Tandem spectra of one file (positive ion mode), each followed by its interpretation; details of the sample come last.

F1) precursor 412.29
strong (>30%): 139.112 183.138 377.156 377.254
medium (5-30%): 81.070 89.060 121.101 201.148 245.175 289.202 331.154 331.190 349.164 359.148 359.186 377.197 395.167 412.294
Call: By mass alone: 121.101 C9H13+, 89.060 C4H9O2+, 81.070 C6H9+. Commonly read as 89.060 (polyethylene glycol unit), though other structures fit. Formula: undetermined. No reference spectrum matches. Elutes at 407 s.

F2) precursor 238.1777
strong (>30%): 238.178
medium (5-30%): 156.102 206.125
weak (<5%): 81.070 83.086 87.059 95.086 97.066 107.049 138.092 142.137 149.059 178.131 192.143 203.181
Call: By mass alone: 83.086 C6H11+. Formula: undetermined. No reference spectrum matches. Elutes at 412 s.

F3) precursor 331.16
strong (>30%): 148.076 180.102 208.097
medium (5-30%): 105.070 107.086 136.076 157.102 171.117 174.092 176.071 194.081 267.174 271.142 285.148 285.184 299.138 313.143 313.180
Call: By mass alone: 107.086 C8H11+, 105.070 C8H9+. Formula: undetermined. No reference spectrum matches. Elutes at 421 s.

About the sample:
Source given for the study: environmental samples
MS platform: Q Exactive
Study design: Non-targeted LC-MS/MS of dissolved organic matter extracted from coral reef seawater collected during a cruise across several reef sites. The design compares reef water samples from different sites, with system blanks as controls.
Preparation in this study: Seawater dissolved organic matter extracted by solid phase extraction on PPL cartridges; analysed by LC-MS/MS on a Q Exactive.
This injection: material: coral reef seawater dissolved organic matter; extract: PPL solid phase extraction; setting: coral reef
Data set: Coral Reef DOM - HRAMP
MassIVE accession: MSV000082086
